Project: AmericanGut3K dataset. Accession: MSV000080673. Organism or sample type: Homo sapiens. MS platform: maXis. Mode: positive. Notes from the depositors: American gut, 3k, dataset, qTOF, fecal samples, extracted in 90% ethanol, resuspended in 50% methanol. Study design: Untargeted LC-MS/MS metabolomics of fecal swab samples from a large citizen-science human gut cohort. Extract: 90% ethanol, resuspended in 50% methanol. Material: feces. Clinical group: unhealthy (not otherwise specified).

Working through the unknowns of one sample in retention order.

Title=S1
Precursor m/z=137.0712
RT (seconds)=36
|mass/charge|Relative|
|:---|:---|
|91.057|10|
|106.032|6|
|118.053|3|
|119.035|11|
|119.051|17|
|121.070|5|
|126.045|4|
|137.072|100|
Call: Tentative composition C7H9N2O+. This scan alone may not settle the call.

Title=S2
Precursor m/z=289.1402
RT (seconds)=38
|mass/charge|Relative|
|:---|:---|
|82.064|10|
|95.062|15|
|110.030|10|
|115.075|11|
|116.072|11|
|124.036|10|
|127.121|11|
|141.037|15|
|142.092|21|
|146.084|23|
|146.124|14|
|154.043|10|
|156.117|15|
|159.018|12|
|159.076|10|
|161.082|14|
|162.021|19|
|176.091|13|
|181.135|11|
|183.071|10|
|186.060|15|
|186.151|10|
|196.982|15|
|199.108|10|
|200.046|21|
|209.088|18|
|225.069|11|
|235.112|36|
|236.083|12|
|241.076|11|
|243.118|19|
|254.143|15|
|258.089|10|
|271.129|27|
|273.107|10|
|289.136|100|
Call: Low-mass fragments fit 116.072 C5H10NO2+. No confident formula. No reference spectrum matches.

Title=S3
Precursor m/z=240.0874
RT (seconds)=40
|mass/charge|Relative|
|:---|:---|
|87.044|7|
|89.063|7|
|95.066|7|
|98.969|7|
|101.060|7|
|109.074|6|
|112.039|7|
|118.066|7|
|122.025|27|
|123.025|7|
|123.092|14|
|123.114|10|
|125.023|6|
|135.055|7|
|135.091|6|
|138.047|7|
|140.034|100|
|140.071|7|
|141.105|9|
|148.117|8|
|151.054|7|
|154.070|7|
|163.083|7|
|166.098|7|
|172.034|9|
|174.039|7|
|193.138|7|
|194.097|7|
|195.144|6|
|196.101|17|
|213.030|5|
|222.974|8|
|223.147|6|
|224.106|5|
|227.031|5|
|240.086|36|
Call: C11H14NO5+; most likely C11H13NO5 as [M+H]+. No structure assigned. This scan alone may not settle the call.
Annotated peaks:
- m/z 240.086 precursor
- m/z 140.071 C7H10NO2+
- m/z 140.034 C6H6NO3+
- m/z 125.023 C6H5O3+
- m/z 118.066 C8H8N+
- m/z 112.039 C5H6NO2+
- m/z 101.060 C5H9O2+
- m/z 87.044 C4H7O2+

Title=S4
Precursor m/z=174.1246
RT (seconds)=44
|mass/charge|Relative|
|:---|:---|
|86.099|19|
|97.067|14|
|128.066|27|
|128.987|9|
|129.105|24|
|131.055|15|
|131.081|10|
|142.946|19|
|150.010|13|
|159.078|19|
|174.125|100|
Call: Tentative composition C7H16N3O2+. This scan alone may not settle the call.

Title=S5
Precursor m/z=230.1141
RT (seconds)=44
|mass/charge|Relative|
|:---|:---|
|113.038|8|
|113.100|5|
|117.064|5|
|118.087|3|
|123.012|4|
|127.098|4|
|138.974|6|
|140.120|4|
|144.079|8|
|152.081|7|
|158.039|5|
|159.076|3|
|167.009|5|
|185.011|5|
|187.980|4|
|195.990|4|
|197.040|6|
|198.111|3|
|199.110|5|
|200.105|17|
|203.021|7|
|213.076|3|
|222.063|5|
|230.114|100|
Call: Losses from the precursor: CH2O to 200.105. Low-mass fragments fit 127.098 C5H11N4+, 118.087 C5H12NO2+. No confident formula. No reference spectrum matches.

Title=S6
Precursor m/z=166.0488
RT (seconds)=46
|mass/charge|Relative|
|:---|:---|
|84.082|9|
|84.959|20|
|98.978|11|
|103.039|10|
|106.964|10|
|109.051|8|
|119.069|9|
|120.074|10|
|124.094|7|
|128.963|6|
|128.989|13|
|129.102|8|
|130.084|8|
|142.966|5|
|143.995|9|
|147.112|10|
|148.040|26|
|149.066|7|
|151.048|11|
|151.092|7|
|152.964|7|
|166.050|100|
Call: Losses from the precursor: H2O to 148.040. Low-mass fragments fit 109.051 C4H5N4+. No confident formula. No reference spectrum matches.

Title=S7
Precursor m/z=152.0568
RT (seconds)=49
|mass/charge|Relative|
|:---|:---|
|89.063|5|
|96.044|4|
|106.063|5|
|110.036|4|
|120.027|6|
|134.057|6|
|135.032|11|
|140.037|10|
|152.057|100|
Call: Composition C5H6N5O+; not identified further.

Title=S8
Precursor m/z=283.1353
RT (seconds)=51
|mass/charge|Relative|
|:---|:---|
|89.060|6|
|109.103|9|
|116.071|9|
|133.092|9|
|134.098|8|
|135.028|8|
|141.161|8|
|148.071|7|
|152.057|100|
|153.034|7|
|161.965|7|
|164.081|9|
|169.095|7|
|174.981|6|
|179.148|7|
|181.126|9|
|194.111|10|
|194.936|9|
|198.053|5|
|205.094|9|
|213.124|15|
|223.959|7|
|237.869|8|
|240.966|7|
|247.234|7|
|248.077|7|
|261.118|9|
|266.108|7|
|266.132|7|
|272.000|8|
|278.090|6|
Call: Low-mass fragments fit 89.060 C4H9O2+. No confident formula. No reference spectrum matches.

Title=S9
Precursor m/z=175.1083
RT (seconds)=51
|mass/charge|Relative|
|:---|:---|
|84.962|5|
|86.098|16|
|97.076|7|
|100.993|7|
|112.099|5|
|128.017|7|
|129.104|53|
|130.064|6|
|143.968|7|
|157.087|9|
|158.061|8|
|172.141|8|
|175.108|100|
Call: Losses from the precursor: CH2O2 to 129.104. Low-mass fragments fit 97.076 C5H9N2+. No confident formula. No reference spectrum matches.

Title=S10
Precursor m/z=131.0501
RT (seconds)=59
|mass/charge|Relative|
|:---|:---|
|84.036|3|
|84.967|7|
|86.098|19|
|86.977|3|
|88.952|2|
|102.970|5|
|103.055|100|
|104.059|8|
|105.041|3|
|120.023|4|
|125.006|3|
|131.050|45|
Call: Losses from the precursor: CO to 103.055. Low-mass fragments fit 103.055 C8H7+. No confident formula. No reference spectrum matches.

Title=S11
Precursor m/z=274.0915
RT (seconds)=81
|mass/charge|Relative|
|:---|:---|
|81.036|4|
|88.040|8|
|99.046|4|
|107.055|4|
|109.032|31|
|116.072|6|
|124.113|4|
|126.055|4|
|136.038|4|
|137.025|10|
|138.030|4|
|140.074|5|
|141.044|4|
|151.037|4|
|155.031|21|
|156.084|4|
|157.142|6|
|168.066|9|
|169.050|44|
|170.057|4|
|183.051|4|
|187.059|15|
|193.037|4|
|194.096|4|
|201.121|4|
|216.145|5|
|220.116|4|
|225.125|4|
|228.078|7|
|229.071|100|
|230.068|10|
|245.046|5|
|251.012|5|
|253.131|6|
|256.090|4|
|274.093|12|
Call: Losses from the precursor: CH3NO to 229.071. Low-mass fragments fit 168.066 C8H10NO3+, 88.040 C3H6NO2+. No confident formula. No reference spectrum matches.

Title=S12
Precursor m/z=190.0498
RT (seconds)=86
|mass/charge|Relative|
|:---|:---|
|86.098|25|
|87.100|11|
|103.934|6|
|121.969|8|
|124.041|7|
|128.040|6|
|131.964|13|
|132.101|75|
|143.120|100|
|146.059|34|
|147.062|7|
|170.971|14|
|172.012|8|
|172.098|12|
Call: Tentative composition C10H8NO3+. This scan alone may not settle the call. Much of the strong signal is not assigned to this ion.

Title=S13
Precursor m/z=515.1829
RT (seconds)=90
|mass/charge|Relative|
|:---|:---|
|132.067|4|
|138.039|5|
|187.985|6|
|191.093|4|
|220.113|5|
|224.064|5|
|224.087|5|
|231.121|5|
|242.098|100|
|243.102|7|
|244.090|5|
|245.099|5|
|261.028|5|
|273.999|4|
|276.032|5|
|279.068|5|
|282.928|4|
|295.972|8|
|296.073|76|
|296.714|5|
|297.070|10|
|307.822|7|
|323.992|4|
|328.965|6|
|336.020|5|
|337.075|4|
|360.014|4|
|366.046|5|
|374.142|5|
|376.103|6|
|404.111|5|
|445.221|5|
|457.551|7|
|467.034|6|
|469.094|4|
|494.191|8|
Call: Ranked ion formulas (unconfirmed): C19H36N2O10PS+ 0.12; C24H32N2NaO7S+ 0.09. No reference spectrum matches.

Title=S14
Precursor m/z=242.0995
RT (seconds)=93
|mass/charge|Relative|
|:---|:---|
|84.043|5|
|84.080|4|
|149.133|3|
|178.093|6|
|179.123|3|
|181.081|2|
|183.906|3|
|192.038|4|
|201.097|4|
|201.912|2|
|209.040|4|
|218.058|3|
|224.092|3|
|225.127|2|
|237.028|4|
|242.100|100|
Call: Composition C9H17NNaO5+; not identified further. Another ion of the same compound would help confirm this.

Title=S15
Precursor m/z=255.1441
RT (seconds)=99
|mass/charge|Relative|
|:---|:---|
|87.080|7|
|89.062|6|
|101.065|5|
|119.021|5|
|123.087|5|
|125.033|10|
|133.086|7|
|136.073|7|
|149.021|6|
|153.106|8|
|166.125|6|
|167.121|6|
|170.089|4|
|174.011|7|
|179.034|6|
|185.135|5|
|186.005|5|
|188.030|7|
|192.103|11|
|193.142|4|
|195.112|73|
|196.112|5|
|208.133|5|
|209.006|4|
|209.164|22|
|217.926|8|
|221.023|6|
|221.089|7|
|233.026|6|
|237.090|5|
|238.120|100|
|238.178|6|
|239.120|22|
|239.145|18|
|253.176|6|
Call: Tentative composition C11H19N4O3+. This scan alone may not settle the call.
